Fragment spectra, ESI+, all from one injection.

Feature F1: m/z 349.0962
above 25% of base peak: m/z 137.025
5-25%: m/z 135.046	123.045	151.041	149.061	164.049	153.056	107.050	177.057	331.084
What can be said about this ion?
Likely formula C17H16O8 ([M+H]+, ion C17H17O8+). Some main peaks are unassigned, so the spectrum may be mixed. Observed at 238 s.

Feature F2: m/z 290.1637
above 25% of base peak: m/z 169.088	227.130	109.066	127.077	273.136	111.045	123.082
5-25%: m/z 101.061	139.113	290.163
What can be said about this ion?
Mass differences fit NH3 to 273.136. Fragments with one fitting formula: 139.113 C9H15O+, 127.077 C7H11O2+, 123.082 C8H11O+, 111.045 C6H7O2+, 109.066 C7H9O+. Observed at 241 s.

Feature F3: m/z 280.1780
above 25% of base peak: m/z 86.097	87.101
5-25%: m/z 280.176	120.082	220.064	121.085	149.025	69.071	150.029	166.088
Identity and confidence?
Fragments with one fitting formula: 86.097 C5H12N+, 69.071 C5H9+. Possible markers: 86.097 (leucine or isoleucine immonium). Observed at 241 s.

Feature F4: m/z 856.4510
above 25% of base peak: m/z 70.066 [C4H8N+]	155.083	284.127	643.336
5-25%: m/z 127.088 [C6H11N2O+]	72.082 [C4H10N+]	86.097 [C5H12N+]	397.212	369.217	84.045 [C4H6NO+]
Identity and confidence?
Likely formula C37H61N9O14 ([M+H]+, ion C37H62N9O14+). A better scan would help confirm this. Observed at 236 s.

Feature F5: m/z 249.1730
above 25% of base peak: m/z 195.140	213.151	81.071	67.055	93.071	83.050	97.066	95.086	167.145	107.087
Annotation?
Mass differences fit 2 H2O to 213.151, 3 H2O to 195.140. Observed at 247 s.

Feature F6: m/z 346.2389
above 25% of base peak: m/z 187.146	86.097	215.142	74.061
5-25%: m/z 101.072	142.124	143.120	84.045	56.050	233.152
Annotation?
Fragments with one fitting formula: 101.072 C4H9N2O+, 86.097 C5H12N+, 84.045 C4H6NO+, 74.061 C3H8NO+, 56.050 C3H6N+. Possible markers: 86.097 (leucine or isoleucine immonium). Observed at 247 s.

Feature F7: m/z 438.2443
above 25% of base peak: m/z 147.046 [C9H7O2+]	204.104	438.243 [C25H32N3O4+ precursor]	292.205	72.082 [C4H10N+]
5-25%: m/z 119.050 [C8H7O+]	275.178	91.055 [C7H7+]
below 5%: m/z 203.121
What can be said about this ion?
Tentatively Dicoumaroyl Spermidine, O=C(C=Cc1ccc(O)cc1)NCCCCNCCCNC(=O)C=Cc1ccc(O)cc1 (C25H31N3O4, [M+H]+). Observed at 246 s.
Chance of each structure for C25H31N3O4 [M+H]+: 0.53 Dicoumaroyl Spermidine, O=C(C=Cc1ccc(O)cc1)NCCCCNCCCNC(=O)C=Cc1ccc(O)cc1 | 0.09 O=C1CC(c2ccc(O)cc2)NCCCN(C(=O)C=Cc2ccc(O)cc2)CCCCN1 | 0.03 O=C1CC(c2ccc(O)cc2)NCCCCN(C(=O)C=Cc2ccc(O)cc2)CCCN1 (in silico) | 0.35 none of these

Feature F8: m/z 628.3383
above 25% of base peak: m/z 70.066 [C4H8N+]	415.223
5-25%: m/z 155.083	127.088 [C6H11N2O+]	72.082 [C4H10N+]	284.126	86.097 [C5H12N+]	197.131 [C15H17+]	141.104 [C7H13N2O+]	243.137
Identity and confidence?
Likely formula C27H45N7O10 ([M+H]+, ion C27H46N7O10+). A better scan would help confirm this. Observed at 230 s.

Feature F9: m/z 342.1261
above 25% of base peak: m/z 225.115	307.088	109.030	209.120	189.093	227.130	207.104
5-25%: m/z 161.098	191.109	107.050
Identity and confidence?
Mass differences fit H2O + NH3 to 307.088. Tentative formulas, best first: C16H22FNO4P+, score 0.70; C20H21ClNO2+, score 0.25. Observed at 241 s.

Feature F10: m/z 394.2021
above 25% of base peak: m/z 72.082 [C4H10N+]	120.082 [C8H10N+]	166.088	183.115	201.126	84.045 [C4H6NO+]	102.056 [C4H8NO2+]
5-25%: m/z 138.093 [C8H12NO+]	229.121	86.098 [C5H12N+]
Which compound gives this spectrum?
[M+H]+ of C19H27N3O6; probably Glu-Val-Phe, CC(C)C(NC(=O)C(N)CCC(=O)O)C(=O)NC(Cc1ccccc1)C(=O)O or a near isomer. Class: Polypeptides. Observed at 233 s.
Chance of each structure for C19H27N3O6 [M+H]+: 0.90 Glu-Val-Phe, CC(C)C(NC(=O)C(N)CCC(=O)O)C(=O)NC(Cc1ccccc1)C(=O)O | 0.10 none of these

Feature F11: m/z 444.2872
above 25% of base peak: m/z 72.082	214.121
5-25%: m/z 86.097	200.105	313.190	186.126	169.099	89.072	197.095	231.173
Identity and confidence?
Fragments with one fitting formula: 89.072 C3H9N2O+, 86.097 C5H12N+, 72.082 C4H10N+. Possible markers: 86.097 (leucine or isoleucine immonium). Tentative formulas, best first: C25H38N3O4+, score 0.11. Observed at 243 s.

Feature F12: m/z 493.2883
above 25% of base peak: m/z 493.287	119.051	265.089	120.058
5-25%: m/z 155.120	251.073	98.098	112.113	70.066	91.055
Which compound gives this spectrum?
Fragments with one fitting formula: 112.113 C7H14N+, 98.098 C6H12N+, 70.066 C4H8N+. Possible markers: 70.066 (proline immonium). Observed at 232 s.

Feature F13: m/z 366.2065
above 25% of base peak: m/z 173.130	72.082 [C4H10N+]	201.125	74.061 [C3H8NO+]	120.082 [C8H10N+]	136.077 [C8H10NO+]	116.072	128.109 [C7H14NO+]
5-25%: m/z 166.088	267.136
What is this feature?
Best ion formula, uncertain: C18H28N3O5+. Class: Polypeptides. A better scan would help confirm this. Observed at 235 s.

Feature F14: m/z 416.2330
above 25% of base peak: m/z 416.232 [C20H34NO8+ precursor]	202.110	145.051	216.125 [C10H18NO4+]	123.118 [C9H15+]	81.071 [C6H9+]	84.082 [C5H10N+]	99.045 [C5H7O2+]	102.093 [C5H12NO+]
5-25%: m/z 159.067
Best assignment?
Likely formula C20H33NO8 ([M+H]+, ion C20H34NO8+). Observed at 238 s.
Chance of each structure for C20H33NO8 [M+H]+: 0.21 COC(=O)CCC(=O)OC1CC(C)(C)N(CCOC(=O)CCC(=O)O)C(C)(C)C1 (in silico) | 0.79 none of these

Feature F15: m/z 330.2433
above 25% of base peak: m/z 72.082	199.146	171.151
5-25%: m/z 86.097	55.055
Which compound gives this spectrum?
Tentative formulas, best first: C21H32NO2+, score 0.75. The first would be C21H31NO2 as [M+H]+. Assuming C21H32NO2+: fragment formulas: 199.146 C15H19+, 86.097 C5H12N+, 72.082 C4H10N+, 55.055 C4H7+. Observed at 243 s.

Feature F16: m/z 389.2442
above 25% of base peak: m/z 86.097 [C5H12N+]	173.130	189.125
5-25%: m/z 201.126	60.045 [C2H6NO+]	87.056 [C3H7N2O+]
below 5%: m/z 128.109 [C7H14NO+]	314.209 [C15H28N3O4+]
Which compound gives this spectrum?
Likely formula C17H32N4O6 ([M+H]+, ion C17H33N4O6+). Class: Polypeptides. Observed at 239 s.

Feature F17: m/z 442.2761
above 25% of base peak: m/z 442.275 [C25H36N3O4+ precursor]	206.120	72.082 [C4H10N+]	107.050 [C7H7O+]
5-25%: m/z 205.136	149.062	220.136	100.077 [C5H10NO+]	277.194 [C21H25+]	276.211
Best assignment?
Likely formula C25H35N3O4 ([M+H]+, ion C25H36N3O4+). Class: Phenols. Observed at 234 s.
Chance of each structure for C25H35N3O4 [M+H]+: 0.17 NCCCCN(CCCNC(=O)CCc1ccc(O)cc1)C(=O)CCc1ccc(O)cc1 (in silico) | 0.03 O=C(CCc1ccc(O)cc1)NCCCCNCCCNC(=O)CCc1ccc(O)cc1 (in silico) | 0.80 none of these

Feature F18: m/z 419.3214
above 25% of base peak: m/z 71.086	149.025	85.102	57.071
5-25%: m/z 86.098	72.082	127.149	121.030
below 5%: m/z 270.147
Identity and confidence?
Fragments with one fitting formula: 127.149 C9H19+, 86.098 C5H12N+, 85.102 C6H13+, 72.082 C4H10N+, 71.086 C5H11+, 57.071 C4H9+. Observed at 233 s.

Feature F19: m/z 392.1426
above 25% of base peak: m/z 161.062 [C7H13O2S+]	235.099	207.104 [C9H19O3S+]	189.093 [C9H17O2S+]	70.066	161.098 [C8H17OS+]
5-25%: m/z 86.097	229.158	249.060	189.057 [C8H13O3S+]
Best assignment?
Best ion formula, uncertain: C16H26NO8S+. Observed at 234 s.

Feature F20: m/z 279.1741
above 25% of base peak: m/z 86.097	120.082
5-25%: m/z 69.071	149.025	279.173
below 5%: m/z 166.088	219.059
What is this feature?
Tentative formulas, best first: C12H27N2O3S+, score 0.84. The first would be C12H26N2O3S as [M+H]+. Assuming C12H27N2O3S+: assigned ions: 166.088 C6H16NO2S+, 120.082 C8H10N+, 86.097 C5H12N+, 69.071 C5H9+. Observed at 239 s.

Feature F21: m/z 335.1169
above 25% of base peak: m/z 137.025	137.061	153.057 [C5H13O3S+]	97.066 [C6H9O+]	93.035 [C6H5O+]	123.046 [C7H7O2+]
5-25%: m/z 135.046 [C5H11O2S+]	149.062 [C6H13O2S+]	121.030 [C7H5O2+]	181.052 [C6H13O4S+]
Best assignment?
Best ion formula, uncertain: C14H23O7S+. This ion alone may not settle the call. Observed at 233 s.

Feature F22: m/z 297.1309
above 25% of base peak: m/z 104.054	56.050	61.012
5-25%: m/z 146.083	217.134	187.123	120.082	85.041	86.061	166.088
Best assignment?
Fragments with one fitting formula: 86.061 C4H8NO+, 85.041 C3H5N2O+, 56.050 C3H6N+. Observed at 233 s.

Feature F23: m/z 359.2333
above 25% of base peak: m/z 86.097 [C5H12N+]	200.142	228.137
5-25%: m/z 155.120	141.104 [C7H13N2O+]	69.071 [C5H9+]	183.115 [C9H15N2O2+]	87.056 [C3H7N2O+]	132.103 [C6H14NO2+]
below 5%: m/z 98.025 [C4H4NO2+]
Annotation?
Likely formula C16H30N4O5 ([M+H]+, ion C16H31N4O5+). A better scan would help confirm this. Observed at 241 s.
Chance of each structure for C16H30N4O5 [M+H]+: 0.14 Leu-Asn-Ile, CCC(C)C(NC(=O)C(CC(N)=O)NC(=O)C(N)CC(C)C)C(=O)O | 0.09 Ile-Asn-Ile, CCC(C)C(N)C(=O)NC(CC(N)=O)C(=O)NC(C(=O)O)C(C)CC | 0.05 Ile-Asn-Leu, CCC(C)C(N)C(=O)NC(CC(N)=O)C(=O)NC(CC(C)C)C(=O)O | 0.05 Leu-Asn-Leu, CC(C)CC(N)C(=O)NC(CC(N)=O)C(=O)NC(CC(C)C)C(=O)O | 0.67 none of these

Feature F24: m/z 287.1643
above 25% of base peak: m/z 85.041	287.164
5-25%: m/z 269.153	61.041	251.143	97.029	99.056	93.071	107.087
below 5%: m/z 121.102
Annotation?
Mass differences fit H2O to 269.153. Fragments with one fitting formula: 107.087 C8H11+, 99.056 C4H7N2O+, 93.071 C7H9+, 85.041 C3H5N2O+. Observed at 231 s.

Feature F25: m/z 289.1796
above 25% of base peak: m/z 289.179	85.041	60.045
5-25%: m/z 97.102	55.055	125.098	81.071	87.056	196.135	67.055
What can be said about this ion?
Fragments with one fitting formula: 125.098 C8H13O+, 97.102 C7H13+, 87.056 C3H7N2O+, 85.041 C3H5N2O+, 81.071 C6H9+, 67.055 C5H7+, 60.045 C2H6NO+, 55.055 C4H7+. Observed at 245 s.

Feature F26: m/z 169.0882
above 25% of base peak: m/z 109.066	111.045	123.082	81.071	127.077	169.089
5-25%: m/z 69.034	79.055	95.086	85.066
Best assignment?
Mass differences fit C2H2O to 127.077, CH2O2 to 123.082, C2H4O2 to 109.066, C2H2O3 to 95.086. Fragments with one fitting formula: 127.077 C7H11O2+, 123.082 C8H11O+, 111.045 C6H7O2+, 109.066 C7H9O+, 95.086 C7H11+, 81.071 C6H9+, 79.055 C6H7+. Observed at 243 s.

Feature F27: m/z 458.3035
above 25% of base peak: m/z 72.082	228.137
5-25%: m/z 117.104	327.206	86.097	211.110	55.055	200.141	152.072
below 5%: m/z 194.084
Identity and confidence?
Fragments with one fitting formula: 117.104 C5H13N2O+, 86.097 C5H12N+, 72.082 C4H10N+, 55.055 C4H7+. Tentative formulas, best first: C26H40N3O4+, score 0.10. Observed at 244 s.

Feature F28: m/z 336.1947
above 25% of base peak: m/z 72.082 [C4H10N+]	143.120 [C7H15N2O+]	120.082 [C8H10N+]	171.115
5-25%: m/z 166.088	159.094	55.055 [C4H7+]
below 5%: m/z 191.119 [C11H15N2O+]	319.115
Identity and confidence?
Likely formula C17H25N3O4 ([M+H]+, ion C17H26N3O4+). Class: Polypeptides. A better scan would help confirm this. Observed at 237 s.
Chance of each structure for C17H25N3O4 [M+H]+: 0.21 Ala-Val-Phe, CC(N)C(=O)NC(C(=O)NC(Cc1ccccc1)C(=O)O)C(C)C | 0.19 Val-Ala-Phe, CC(NC(=O)C(N)C(C)C)C(=O)NC(Cc1ccccc1)C(=O)O | 0.60 none of these

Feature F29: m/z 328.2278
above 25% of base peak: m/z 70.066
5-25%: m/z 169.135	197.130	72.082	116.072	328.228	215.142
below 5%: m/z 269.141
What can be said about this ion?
Tentative formulas, best first: C21H30NO2+, score 0.79. The first would be C21H29NO2 as [M+H]+. Assuming C21H30NO2+: assigned ions: 215.142 C15H19O+, 116.072 C5H10NO2+, 72.082 C4H10N+, 70.066 C4H8N+. Observed at 235 s.

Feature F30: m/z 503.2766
above 25% of base peak: m/z 86.097 [C5H12N+]	243.136	84.045 [C4H6NO+]
5-25%: m/z 102.056 [C4H8NO2+]	132.103 [C6H14NO2+]	215.141	372.180	261.147	197.131 [C15H17+]	72.082 [C4H10N+]
What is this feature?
[M+H]+ of C22H38N4O9; a weak lead is CC(C)CC(N)C(=O)NC(CCC(=O)O)C(=O)NC(CCC(=O)O)C(=O)NC(CC(C)C)C(=O)O or something close to it. Class: Polypeptides. Observed at 237 s.
Chance of each structure for C22H38N4O9 [M+H]+: 0.34 CC(C)CC(N)C(=O)NC(CCC(=O)O)C(=O)NC(CCC(=O)O)C(=O)NC(CC(C)C)C(=O)O | 0.66 none of these

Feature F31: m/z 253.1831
above 25% of base peak: m/z 95.087 [C7H11+]	235.172	81.071 [C6H9+]	109.102 [C8H13+]	107.087 [C8H11+]	223.171 [C14H23O2+]	67.055 [C5H7+]	119.087 [C9H11+]
5-25%: m/z 93.071 [C7H9+]	69.071 [C5H9+]
Which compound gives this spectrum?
Likely formula C15H24O3 ([M+H]+, ion C15H25O3+). Observed at 241 s.

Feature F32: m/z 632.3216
above 25% of base peak: m/z 86.097 [C5H12N+]	84.045 [C4H6NO+]	102.056 [C4H8NO2+]	197.131 [C15H17+]	215.142	132.104 [C6H14NO2+]	243.137
5-25%: m/z 259.095	354.170	372.180 [C16H26N3O7+]
What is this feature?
Likely formula C27H45N5O12 ([M+H]+, ion C27H46N5O12+). A better scan would help confirm this. Observed at 242 s.

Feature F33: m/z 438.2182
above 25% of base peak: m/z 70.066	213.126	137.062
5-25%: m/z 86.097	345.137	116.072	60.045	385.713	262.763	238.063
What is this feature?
Fragments with one fitting formula: 116.072 C5H10NO2+, 86.097 C5H12N+, 70.066 C4H8N+, 60.045 C2H6NO+. Possible markers: 70.066 (proline immonium). Observed at 232 s.

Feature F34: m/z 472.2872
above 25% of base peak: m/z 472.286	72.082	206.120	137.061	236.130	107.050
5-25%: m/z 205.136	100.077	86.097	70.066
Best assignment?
Fragments with one fitting formula: 86.097 C5H12N+, 72.082 C4H10N+, 70.066 C4H8N+. Observed at 240 s.

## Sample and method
Species: Mus musculus
Mass spectrometer: Q Exactive
Dataset: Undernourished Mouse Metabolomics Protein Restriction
